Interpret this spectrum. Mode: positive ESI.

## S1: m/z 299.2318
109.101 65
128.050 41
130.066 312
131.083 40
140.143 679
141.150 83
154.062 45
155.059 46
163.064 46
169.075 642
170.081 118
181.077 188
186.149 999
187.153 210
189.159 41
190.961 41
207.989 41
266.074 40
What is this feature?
C16H31N2O3+; most likely C16H30N2O3 as [M+H]+. No structure assigned. (p = 0.78). tR 4.0 min.
Assigned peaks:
- m/z 186.149 C10H20NO2+
- m/z 140.143 C9H18N+
- m/z 130.066 C9H8N+
- m/z 128.050 C9H6N+
- m/z 109.101 C8H13+

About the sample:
Source: Actinomycetes
Study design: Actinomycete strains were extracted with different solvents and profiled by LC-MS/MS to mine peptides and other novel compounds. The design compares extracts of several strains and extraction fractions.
Data set: T ISH SEVEN STRAIN MODELLING
Accession: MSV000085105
